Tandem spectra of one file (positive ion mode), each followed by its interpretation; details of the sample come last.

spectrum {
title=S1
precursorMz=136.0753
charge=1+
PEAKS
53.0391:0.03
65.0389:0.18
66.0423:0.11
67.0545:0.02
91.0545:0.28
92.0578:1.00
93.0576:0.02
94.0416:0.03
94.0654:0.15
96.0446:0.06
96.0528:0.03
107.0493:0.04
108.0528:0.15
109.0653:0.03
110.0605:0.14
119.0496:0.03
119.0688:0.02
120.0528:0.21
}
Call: The ion is C8H10NO+. Much of the strong signal is not assigned to this ion. It comes off at 603 s. CE 53.

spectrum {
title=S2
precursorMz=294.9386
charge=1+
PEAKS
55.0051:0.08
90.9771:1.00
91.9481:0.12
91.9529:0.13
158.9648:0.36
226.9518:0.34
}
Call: Likely inorganic or metal-containing ion. It comes off at 710 s. CE 53.

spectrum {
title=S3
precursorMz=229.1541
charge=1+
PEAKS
58.0656:0.26 "C3H8N+"
59.0688:0.06
60.0812:0.11 "C3H10N+ protonated trimethylamine"
60.9351:0.04
61.0845:0.06
68.0499:0.07 "C4H6N+"
70.0654:1.00 "C4H8N+ pyrrolinium (proline/pyrrolidine immonium)"
71.0687:0.57
96.0814:0.06 "C6H10N+"
142.0868:0.17 "C7H12NO2+"
143.0900:0.22
215.1947:0.04
}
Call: Likely Tmap, CC(C(=O)N1CCCC1C(=O)[O-])[N+](C)(C)C (C11H21N2O3, [M]+). Likely class: Carboxylic acids and derivatives. It comes off at 655 s. CE 53.
Candidates for C11H20N2O3 [M]+, with the chance of each: Tmap, CC(C(=O)N1CCCC1C(=O)[O-])[N+](C)(C)C 0.76; none of these 0.24

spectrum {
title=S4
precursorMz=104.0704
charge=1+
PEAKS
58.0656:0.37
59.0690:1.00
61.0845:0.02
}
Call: C4H10NO2+; most likely C4H9NO2 as [M+H]+. No structure assigned. Much of the strong signal is not assigned to this ion. It comes off at 622 s. CE 53.

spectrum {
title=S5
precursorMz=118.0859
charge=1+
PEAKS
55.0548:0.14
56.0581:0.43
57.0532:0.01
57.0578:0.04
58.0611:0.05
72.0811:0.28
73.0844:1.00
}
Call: The ion is C5H12NO2+. Much of the strong signal is not assigned to this ion. It comes off at 576 s. CE 53.

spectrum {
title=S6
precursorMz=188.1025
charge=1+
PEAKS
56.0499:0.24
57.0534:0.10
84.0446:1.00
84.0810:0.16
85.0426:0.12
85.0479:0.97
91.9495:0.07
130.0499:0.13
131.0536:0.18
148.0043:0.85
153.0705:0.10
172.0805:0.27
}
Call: The ion is C7H14N3O3+. This scan alone may not settle the call. Much of the strong signal is not assigned to this ion. It comes off at 671 s. CE 53.

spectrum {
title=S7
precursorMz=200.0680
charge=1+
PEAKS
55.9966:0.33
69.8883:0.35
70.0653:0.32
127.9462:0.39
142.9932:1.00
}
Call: Tentative composition C7H15KNO3+. Another ion of the same compound would help confirm this. Much of the strong signal is not assigned to this ion. It comes off at 645 s. CE 53.

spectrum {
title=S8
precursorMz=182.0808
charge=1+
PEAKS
57.9351:0.10
72.9480:0.06
91.0545:1.00 "C7H7+ benzyl/tropylium"
95.0493:0.44 "C6H7O+"
105.0451:0.08
107.0496:0.13 "C7H7O+ hydroxybenzyl"
119.0494:0.22 "C8H7O+"
123.0443:0.20 "C7H7O2+"
136.0763:0.33 "C8H10NO+ tyrosine immonium"
165.0551:0.09 "C9H9O3+"
}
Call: Likely Tyrosine, NC(Cc1ccc(O)cc1)C(=O)O (C9H11NO3, [M+H]+). Likely class: Carboxylic acids and derivatives. It comes off at 619 s. CE 53.
Candidates for C9H11NO3 [M+H]+, with the chance of each: Tyrosine, NC(Cc1ccc(O)cc1)C(=O)O 0.76; none of these 0.24

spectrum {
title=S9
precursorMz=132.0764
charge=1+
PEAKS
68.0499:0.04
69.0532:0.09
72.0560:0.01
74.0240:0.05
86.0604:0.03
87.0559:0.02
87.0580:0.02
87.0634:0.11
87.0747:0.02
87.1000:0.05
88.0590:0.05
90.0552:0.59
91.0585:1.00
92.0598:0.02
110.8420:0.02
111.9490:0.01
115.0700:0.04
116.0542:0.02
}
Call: The ion is C4H10N3O2+. Much of the strong signal is not assigned to this ion. It comes off at 678 s. CE 53.

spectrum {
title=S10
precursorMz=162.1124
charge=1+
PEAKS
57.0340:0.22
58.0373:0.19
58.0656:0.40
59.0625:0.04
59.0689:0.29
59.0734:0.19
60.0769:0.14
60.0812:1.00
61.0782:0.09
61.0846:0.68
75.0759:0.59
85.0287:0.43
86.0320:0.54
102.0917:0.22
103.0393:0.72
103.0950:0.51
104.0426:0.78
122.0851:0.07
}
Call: The ion is C7H16NO3+. Much of the strong signal is not assigned to this ion. It comes off at 661 s. CE 53.

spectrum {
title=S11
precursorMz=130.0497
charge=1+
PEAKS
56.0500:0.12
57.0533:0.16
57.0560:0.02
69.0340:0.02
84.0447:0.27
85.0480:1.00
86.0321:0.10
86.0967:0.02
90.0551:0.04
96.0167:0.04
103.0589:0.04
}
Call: The ion is C5H8NO3+. May be an in-source fragment. Much of the strong signal is not assigned to this ion. It comes off at 723 s. CE 53.

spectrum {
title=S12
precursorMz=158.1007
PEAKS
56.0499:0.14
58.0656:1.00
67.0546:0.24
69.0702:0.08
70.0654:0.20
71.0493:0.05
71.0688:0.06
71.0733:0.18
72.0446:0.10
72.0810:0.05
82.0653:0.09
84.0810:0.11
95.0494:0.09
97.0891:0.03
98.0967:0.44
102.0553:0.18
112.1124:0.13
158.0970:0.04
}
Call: No confident match or formula. The spectrum may be mixed. It comes off at 596 s. CE 53.

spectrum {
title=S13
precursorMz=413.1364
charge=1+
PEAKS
62.0063:0.11 "CH4NS+"
71.9905:0.18 "C2H2NS+"
73.0109:0.11 "C3H5S+"
90.0375:0.41 "C3H8NS+"
91.0411:0.10
91.0545:0.08 "C7H7+"
92.0575:0.05
121.0652:0.06 "C8H9O+"
122.0606:0.04 "C7H8NO+"
122.0688:0.04
136.0763:0.07 "C8H10NO+"
137.0804:0.07 "C5H13O4+"
146.0606:0.09 "C9H8NO+"
147.0643:0.08
164.0908:0.05
181.0515:0.09
237.1063:0.52 "C12H17N2OS+"
238.1093:1.00
}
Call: Tentative composition C18H25N2O7S+. Likely class: Organooxygen compounds. This scan alone may not settle the call. It comes off at 593 s. CE 53.

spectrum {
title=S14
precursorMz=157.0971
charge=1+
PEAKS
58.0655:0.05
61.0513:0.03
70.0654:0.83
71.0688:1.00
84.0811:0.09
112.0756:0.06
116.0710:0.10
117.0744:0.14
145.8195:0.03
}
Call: The ion is C7H13N2O2+. Much of the strong signal is not assigned to this ion. It comes off at 658 s. CE 53.

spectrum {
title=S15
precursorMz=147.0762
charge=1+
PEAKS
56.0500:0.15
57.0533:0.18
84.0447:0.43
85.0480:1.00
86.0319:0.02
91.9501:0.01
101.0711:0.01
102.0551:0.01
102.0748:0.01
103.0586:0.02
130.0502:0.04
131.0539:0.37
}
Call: The ion is C5H11N2O3+. Much of the strong signal is not assigned to this ion. It comes off at 720 s. CE 53.

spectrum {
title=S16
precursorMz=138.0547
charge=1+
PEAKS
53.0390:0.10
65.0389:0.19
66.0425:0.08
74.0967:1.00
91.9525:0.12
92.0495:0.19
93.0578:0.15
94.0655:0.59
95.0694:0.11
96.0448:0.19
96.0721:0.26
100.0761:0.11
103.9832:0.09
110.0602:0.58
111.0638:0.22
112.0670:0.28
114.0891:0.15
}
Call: The ion is C7H8NO2+. Much of the strong signal is not assigned to this ion. It comes off at 609 s. CE 53.

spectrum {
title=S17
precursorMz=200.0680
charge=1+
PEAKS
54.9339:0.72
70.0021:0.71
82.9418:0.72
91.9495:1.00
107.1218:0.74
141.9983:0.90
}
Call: The ion is C7H15KNO3+. Another ion of the same compound would help confirm this. Much of the strong signal is not assigned to this ion. It comes off at 645 s. CE 53.

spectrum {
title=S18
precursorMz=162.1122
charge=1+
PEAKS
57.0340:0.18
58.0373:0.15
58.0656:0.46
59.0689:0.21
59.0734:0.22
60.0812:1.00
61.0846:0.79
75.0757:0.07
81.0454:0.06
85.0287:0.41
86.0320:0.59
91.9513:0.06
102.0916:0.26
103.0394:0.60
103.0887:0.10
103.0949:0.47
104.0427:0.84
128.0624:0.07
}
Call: The ion is C7H16NO3+. Much of the strong signal is not assigned to this ion. It comes off at 638 s. CE 53.

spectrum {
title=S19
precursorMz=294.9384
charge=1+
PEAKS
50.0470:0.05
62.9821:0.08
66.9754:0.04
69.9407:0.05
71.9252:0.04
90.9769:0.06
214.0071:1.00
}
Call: Likely inorganic or metal-containing ion. This scan alone may not settle the call. It comes off at 703 s. CE 53.

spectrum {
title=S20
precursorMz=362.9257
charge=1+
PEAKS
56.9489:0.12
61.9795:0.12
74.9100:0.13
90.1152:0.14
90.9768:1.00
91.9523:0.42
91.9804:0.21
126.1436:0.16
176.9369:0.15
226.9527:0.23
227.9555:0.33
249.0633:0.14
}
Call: Likely inorganic or metal-containing ion. It comes off at 694 s. CE 53.

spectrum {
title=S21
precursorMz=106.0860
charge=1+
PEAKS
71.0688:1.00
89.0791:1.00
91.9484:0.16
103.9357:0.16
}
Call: The ion is C4H12NO2+. Much of the strong signal is not assigned to this ion. It comes off at 628 s. CE 53.

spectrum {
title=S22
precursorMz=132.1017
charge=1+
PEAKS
57.0608:0.04
58.0357:0.05
58.0655:0.04 "C3H8N+"
66.0950:0.04
69.0702:0.14 "C5H9+"
86.0967:1.00 "C5H12N+"
90.9596:0.05
}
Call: Tentatively Isoleucine, CCC(C)C(N)C(=O)O or a related isomer (C6H13NO2, [M+H]+). Likely class: Carboxylic acids and derivatives. It comes off at 638 s. CE 53.
Candidates for C6H13NO2 [M+H]+, with the chance of each: Isoleucine, CCC(C)C(N)C(=O)O 0.26; Leucine, CC(C)CC(N)C(=O)O 0.09; Norleucine, CCCCC(N)C(=O)O 0.03; none of these 0.62

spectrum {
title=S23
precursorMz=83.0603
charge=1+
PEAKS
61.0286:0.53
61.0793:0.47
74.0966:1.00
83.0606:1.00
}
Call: Tentative composition C4H7N2+. Much of the strong signal is not assigned to this ion. It comes off at 573 s. CE 53.

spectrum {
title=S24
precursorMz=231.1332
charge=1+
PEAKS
70.0654:1.00 "C4H8N+"
71.0687:0.50
98.0314:0.07
98.0746:0.07
116.0709:0.21 "C5H10NO2+"
117.0745:0.21
172.1960:0.08
}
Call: The ion is C10H19N2O4+. This scan alone may not settle the call. It comes off at 616 s. CE 53.
Candidates for C5H9NO2 [2M+H]+, with the chance of each: Proline, O=C(O)C1CCCN1 0.30; none of these 0.70

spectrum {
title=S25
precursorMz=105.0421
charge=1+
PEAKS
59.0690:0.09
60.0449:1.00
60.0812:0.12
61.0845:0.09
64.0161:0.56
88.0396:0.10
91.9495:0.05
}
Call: The ion is C4H6N2Na+. Another ion of the same compound would help confirm this. Much of the strong signal is not assigned to this ion. It comes off at 729 s. CE 53.

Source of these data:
Sample origin: Rattus norvegicus
Instrument: Thermo Q Exactive Orbitrap
Run details: health: chronic social isolation (depression model); material: serum; treatment: vehicle (saline); time: 3 weeks treatment; chromatography: HILIC; SeQuant ZIC-HILIC (150 x 2.1mm,5um); group: Chronic social isolation
Data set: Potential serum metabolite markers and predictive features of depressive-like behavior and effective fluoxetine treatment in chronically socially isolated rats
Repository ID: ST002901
